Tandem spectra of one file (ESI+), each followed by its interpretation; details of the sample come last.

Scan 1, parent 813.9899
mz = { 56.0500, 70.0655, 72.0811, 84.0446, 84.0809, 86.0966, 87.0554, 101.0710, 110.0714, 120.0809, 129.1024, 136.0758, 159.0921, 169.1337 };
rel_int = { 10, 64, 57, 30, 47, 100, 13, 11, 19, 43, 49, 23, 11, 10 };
Small ions: 169.1337 C9H17N2O+, 159.0921 C10H11N2+, 136.0758 C8H10NO+, 129.1024 C6H13N2O+, 120.0809 C8H10N+, 110.0714 C5H8N3+, 101.0710 C4H9N2O+, 87.0554 C3H7N2O+, 86.0966 C5H12N+, 84.0809 C5H10N+, 84.0446 C4H6NO+, 72.0811 C4H10N+, 70.0655 C4H8N+, 56.0500 C3H6N+. No formula scored well. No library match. Retention time: 5.2 min.

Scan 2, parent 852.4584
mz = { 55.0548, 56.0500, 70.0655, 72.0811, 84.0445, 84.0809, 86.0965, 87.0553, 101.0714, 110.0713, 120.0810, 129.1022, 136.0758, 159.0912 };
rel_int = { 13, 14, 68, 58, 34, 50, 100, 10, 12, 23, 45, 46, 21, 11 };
Small ions: 159.0912 C10H11N2+, 136.0758 C8H10NO+, 129.1022 C6H13N2O+, 120.0810 C8H10N+, 110.0713 C5H8N3+, 101.0714 C4H9N2O+, 87.0553 C3H7N2O+, 86.0965 C5H12N+, 84.0809 C5H10N+, 84.0445 C4H6NO+, 72.0811 C4H10N+, 70.0655 C4H8N+, 56.0500 C3H6N+, 55.0548 C4H7+. No formula scored well. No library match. Retention time: 5.2 min.

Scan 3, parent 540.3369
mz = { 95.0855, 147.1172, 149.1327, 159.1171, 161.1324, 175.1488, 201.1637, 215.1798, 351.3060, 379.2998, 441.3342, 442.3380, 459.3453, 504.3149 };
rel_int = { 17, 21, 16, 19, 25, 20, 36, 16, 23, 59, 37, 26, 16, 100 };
annotation = ["C7H11+", "C11H15+", "C11H17+", "C12H15+", "C12H17+", "C13H19+", "C15H21+", "C16H23+", "C26H39+ (C3H11NO6S lost)", "C27H39O+ (C2H11NO5S lost)", "", "", "C29H47O4+ (H3NO2S lost)", "C29H46NO4S+ (2 H2O lost)"]
Tentative composition C29H50NO6S+. Another ion of the same compound would help confirm this. Retention time: 5.3 min.

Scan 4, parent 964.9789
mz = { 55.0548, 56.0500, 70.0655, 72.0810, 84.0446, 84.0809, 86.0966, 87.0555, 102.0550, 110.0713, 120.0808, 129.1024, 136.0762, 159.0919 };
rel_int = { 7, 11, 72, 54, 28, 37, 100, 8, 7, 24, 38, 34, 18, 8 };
Small ions: 159.0919 C10H11N2+, 136.0762 C8H10NO+, 129.1024 C6H13N2O+, 120.0808 C8H10N+, 110.0713 C5H8N3+, 102.0550 C4H8NO2+, 87.0555 C3H7N2O+, 86.0966 C5H12N+, 84.0809 C5H10N+, 84.0446 C4H6NO+, 72.0810 C4H10N+, 70.0655 C4H8N+, 56.0500 C3H6N+, 55.0548 C4H7+. No formula scored well. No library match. Retention time: 5.3 min.

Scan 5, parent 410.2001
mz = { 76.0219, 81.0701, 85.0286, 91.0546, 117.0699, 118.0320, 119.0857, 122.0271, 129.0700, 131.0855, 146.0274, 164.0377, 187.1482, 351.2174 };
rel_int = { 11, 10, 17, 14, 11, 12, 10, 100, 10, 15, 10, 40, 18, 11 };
annotation = ["C2H6NS+", "C6H9+", "C4H5O2+", "C7H7+", "C9H9+", "C4H8NOS+", "C9H11+", "C3H8NO2S+", "C10H9+", "C10H11+", "C5H8NO2S+", "C5H10NO3S+", "C14H19+", "C20H31O5+ (CHNS lost)"]
Ion C21H32NO5S+, likely [M+H]+ of C21H31NO5S; structure open. Retention time: 5.4 min.
Chance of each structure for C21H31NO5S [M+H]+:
  0.20 CCCCCC=CC=CC=CC=CC(CC(=O)O)SCC(NC(C)=O)C(=O)O (in silico)
  0.80 something else

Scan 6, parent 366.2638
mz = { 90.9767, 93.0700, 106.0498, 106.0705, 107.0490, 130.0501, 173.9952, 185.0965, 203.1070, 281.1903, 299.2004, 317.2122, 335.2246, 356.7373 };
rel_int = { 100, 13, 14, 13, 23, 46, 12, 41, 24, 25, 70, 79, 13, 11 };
annotation = ["", "C7H9+", "", "", "C7H7O+", "", "", "C13H13O+ (C8H23NO3 lost)", "", "C20H25O+ (CH11NO3 lost)", "C20H27O2+ (CH9NO2 lost)", "C20H29O3+ (CH7NO lost)", "", ""]
Tentative composition C21H36NO4+. Retention time: 5.4 min.

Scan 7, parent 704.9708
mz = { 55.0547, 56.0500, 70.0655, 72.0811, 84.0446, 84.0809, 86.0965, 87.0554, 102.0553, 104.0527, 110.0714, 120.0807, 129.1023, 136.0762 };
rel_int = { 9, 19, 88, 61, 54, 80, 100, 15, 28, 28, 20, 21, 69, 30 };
Small ions: 136.0762 C8H10NO+, 129.1023 C6H13N2O+, 120.0807 C8H10N+, 110.0714 C5H8N3+, 102.0553 C4H8NO2+, 87.0554 C3H7N2O+, 86.0965 C5H12N+, 84.0809 C5H10N+, 84.0446 C4H6NO+, 72.0811 C4H10N+, 70.0655 C4H8N+, 56.0500 C3H6N+, 55.0547 C4H7+. No formula scored well. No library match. Retention time: 5.6 min.

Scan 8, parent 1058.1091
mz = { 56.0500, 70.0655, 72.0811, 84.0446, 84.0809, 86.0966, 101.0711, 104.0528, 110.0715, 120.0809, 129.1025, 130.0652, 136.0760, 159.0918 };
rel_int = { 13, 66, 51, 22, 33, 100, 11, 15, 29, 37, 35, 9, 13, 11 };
Small ions: 159.0918 C10H11N2+, 136.0760 C8H10NO+, 130.0652 C9H8N+, 129.1025 C6H13N2O+, 120.0809 C8H10N+, 110.0715 C5H8N3+, 101.0711 C4H9N2O+, 86.0966 C5H12N+, 84.0809 C5H10N+, 84.0446 C4H6NO+, 72.0811 C4H10N+, 70.0655 C4H8N+, 56.0500 C3H6N+. No formula scored well. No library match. Retention time: 5.7 min.

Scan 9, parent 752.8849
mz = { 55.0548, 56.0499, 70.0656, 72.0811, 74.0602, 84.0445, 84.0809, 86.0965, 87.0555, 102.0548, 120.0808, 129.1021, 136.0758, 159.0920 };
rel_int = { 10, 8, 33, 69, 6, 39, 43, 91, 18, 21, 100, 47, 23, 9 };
Small ions: 159.0920 C10H11N2+, 136.0758 C8H10NO+, 120.0808 C8H10N+, 102.0548 C4H8NO2+, 87.0555 C3H7N2O+, 86.0965 C5H12N+, 84.0809 C5H10N+, 84.0445 C4H6NO+, 74.0602 C3H8NO+, 72.0811 C4H10N+, 70.0656 C4H8N+, 56.0499 C3H6N+, 55.0548 C4H7+. No formula scored well. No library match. Retention time: 5.9 min.

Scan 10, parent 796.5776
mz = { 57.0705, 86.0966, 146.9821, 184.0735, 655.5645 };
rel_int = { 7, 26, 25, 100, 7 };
Small ions: 86.0966 C5H12N+, 57.0705 C4H9+. No formula scored well. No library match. Retention time: 8.2 min.
